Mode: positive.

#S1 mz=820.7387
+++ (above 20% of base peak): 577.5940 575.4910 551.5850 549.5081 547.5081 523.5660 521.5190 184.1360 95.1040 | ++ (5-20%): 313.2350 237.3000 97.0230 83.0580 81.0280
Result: Ion formula probably C51H98NO6+. Estimated probability 0.82. Retention time: 41.5 min.
Peak assignments: 547.5081 = C36H67O3+ | 575.4910 = C36H65NO4+•

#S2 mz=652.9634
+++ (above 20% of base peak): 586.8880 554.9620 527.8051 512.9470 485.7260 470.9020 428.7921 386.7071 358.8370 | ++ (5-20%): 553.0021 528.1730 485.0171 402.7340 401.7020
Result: Reads as inorganic or metal-containing ion. Estimated probability 0.65. Retention time: 41.5 min.

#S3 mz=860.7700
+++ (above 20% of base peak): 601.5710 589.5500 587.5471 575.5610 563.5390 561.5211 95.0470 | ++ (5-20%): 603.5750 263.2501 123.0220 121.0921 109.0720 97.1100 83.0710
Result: Ion formula probably C54H102NO6+. Estimated probability 0.89. Retention time: 41.5 min.
Peak assignments: 561.5211 = C37H69O3+ | 563.5390 = C37H71O3+

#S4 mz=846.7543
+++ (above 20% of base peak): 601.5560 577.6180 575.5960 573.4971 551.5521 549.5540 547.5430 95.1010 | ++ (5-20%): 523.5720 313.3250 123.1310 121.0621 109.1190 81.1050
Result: Ion formula probably C53H100NO6+. Retention time: 41.5 min.

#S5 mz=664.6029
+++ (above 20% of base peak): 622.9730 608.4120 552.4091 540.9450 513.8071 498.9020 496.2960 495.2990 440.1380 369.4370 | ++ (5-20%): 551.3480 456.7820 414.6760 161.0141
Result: Ion formula probably C45H78NO2+. A better scan would help confirm this. Much of the strong signal is not assigned to this ion. Retention time: 41.5 min.

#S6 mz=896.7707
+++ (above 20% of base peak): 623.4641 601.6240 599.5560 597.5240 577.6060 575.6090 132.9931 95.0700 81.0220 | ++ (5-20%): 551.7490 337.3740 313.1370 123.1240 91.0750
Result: Composition C57H102NO6+; not identified further. Retention time: 41.5 min.

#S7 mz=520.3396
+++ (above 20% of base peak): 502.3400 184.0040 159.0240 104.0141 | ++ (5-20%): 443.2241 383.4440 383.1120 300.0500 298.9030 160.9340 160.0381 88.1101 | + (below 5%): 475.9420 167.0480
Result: Ion formula probably C26H51NO7P+. A better scan would help confirm this. Retention time: 41.5 min.

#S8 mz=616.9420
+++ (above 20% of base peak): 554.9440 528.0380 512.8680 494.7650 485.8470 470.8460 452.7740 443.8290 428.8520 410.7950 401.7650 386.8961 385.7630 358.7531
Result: Reads as inorganic or metal-containing ion. Estimated probability 0.65. Retention time: 41.5 min.

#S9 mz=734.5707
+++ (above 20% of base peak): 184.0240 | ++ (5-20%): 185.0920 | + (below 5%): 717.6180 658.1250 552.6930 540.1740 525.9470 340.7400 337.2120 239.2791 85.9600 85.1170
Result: Ion formula probably C40H81NO8P+. Class: Glycerophospholipids. Estimated probability 0.85. Retention time: 41.5 min.
Peak assignments: 184.0240 = C7H6NO5+

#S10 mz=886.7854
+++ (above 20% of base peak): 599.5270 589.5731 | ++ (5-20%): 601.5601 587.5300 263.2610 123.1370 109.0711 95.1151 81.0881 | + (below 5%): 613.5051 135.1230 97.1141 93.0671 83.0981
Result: Ion formula probably C56H104NO6+. Retention time: 41.6 min.

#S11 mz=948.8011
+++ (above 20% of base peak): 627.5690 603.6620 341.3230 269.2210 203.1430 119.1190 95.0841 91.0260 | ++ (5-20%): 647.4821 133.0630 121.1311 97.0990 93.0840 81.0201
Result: Composition C61H106NO6+; not identified further. Retention time: 41.6 min.

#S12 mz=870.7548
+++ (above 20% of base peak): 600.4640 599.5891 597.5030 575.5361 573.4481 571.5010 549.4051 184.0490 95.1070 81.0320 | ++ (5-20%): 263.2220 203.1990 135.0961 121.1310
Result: Ion formula probably C55H100NO6+. Retention time: 41.6 min.

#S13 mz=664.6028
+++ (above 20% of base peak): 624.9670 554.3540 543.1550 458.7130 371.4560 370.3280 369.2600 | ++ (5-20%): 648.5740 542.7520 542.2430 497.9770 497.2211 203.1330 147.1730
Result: Ion formula probably C45H78NO2+. A better scan would help confirm this. Much of the strong signal is not assigned to this ion. Retention time: 41.6 min.

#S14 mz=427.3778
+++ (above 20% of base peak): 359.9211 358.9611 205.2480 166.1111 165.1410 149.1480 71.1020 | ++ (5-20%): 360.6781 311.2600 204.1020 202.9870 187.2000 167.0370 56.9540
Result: Composition C26H51O4+; not identified further. A better scan would help confirm this. Much of the strong signal is not assigned to this ion. Retention time: 41.6 min.

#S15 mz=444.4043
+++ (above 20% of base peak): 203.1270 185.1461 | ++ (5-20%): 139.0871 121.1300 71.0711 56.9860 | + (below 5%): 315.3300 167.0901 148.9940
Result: Ion C26H54NO4+, likely [M+NH4]+ of C26H50O4; structure open. Class: Fatty Acyls. A better scan would help confirm this. Estimated probability 0.89. Retention time: 41.6 min.
Chance of each structure for C26H50O4 [M+NH4]+: bis (2ethylhexyl) sebacate, CCCCC(CC)COC(=O)CCCCCCCCC(=O)OCC(CC)CCCC (20%) | Dioctyl sebacate, CCCCCCCCOC(=O)CCCCCCCCC(=O)OCCCCCCCC (8%) | something else (72%)
Peak assignments: 203.1270 = C10H19O4+

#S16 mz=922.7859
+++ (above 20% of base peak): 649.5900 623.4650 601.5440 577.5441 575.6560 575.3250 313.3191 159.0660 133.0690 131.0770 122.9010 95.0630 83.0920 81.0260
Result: Composition C59H104NO6+; not identified further. Much of the strong signal is not assigned to this ion. Retention time: 41.6 min.

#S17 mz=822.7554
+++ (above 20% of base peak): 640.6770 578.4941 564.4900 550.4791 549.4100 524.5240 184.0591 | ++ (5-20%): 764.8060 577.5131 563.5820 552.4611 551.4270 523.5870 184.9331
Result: Ion formula probably C51H100NO6+. Retention time: 41.6 min.

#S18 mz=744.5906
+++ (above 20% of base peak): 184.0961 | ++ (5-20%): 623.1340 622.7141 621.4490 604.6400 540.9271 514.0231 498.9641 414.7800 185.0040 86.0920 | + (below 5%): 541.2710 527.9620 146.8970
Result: Ion formula probably C42H83NO7P+. Class: Glycerophospholipids. Estimated probability 0.64. Retention time: 41.6 min.
Peak assignments: 184.0961 = C9H14NO3+

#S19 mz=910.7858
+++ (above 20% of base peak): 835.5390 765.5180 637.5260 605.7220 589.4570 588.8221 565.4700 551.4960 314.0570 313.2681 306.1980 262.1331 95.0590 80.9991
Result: Composition C58H104NO6+; not identified further. Retention time: 41.6 min.

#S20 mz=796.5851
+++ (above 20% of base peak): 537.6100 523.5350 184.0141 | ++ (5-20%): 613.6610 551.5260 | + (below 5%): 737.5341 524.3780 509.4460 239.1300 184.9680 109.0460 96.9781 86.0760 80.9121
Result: Ion formula probably C45H83NO8P+. Estimated probability 0.59. Retention time: 41.6 min.

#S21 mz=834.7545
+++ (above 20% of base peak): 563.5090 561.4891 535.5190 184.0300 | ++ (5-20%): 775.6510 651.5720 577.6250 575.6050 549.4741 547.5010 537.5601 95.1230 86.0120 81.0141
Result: Ion formula probably C52H100NO6+. Retention time: 41.6 min.

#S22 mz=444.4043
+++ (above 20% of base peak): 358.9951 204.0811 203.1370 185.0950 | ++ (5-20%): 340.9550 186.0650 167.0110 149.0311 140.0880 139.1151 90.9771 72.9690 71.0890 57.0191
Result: Ion formula probably C26H54NO4+. Much of the strong signal is not assigned to this ion. Retention time: 41.6 min.

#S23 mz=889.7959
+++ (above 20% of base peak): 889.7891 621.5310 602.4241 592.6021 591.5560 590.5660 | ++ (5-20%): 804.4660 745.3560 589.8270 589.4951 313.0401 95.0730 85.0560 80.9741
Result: Ion formula probably C55H105N2O6+. This ion alone may not settle the call. Retention time: 41.6 min.

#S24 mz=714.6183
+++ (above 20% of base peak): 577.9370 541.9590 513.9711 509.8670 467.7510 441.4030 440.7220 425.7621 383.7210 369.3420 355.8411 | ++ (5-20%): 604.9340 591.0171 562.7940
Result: Ion formula probably C49H80NO2+. Much of the strong signal is not assigned to this ion. Retention time: 41.6 min.

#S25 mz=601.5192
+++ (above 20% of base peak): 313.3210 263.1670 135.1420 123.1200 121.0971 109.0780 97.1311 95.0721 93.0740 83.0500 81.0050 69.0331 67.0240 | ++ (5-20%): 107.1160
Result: Ion formula probably C39H69O4+. Retention time: 41.6 min.

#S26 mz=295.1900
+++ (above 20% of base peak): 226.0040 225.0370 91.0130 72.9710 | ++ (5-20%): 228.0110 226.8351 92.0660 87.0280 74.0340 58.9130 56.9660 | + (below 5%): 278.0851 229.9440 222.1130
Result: Reads as siloxane background ion. A better scan would help confirm this. Estimated probability 0.93. Retention time: 41.6 min.

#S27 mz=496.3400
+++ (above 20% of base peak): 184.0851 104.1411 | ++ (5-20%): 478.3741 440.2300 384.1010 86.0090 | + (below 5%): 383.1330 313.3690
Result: Ion formula probably C24H51NO7P+. Estimated probability 0.71. Retention time: 41.6 min.

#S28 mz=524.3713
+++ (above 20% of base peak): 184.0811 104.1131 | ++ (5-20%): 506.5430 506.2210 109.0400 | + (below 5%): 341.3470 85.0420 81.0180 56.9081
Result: Ion formula probably C26H55NO7P+. Retention time: 41.6 min.

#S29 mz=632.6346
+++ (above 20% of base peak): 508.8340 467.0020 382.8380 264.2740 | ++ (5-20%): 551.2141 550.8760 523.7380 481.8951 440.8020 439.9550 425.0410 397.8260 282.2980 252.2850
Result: Ion formula probably C42H82NO2+. Much of the strong signal is not assigned to this ion. Retention time: 41.7 min.

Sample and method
Organism or sample type: Homo sapiens
Instrument: Orbitrap Eclipse
Sample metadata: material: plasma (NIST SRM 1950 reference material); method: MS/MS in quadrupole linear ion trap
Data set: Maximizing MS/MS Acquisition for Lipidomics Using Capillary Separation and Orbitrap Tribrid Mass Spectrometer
Keywords: lipidomics, nanoLC, tribrid instrument
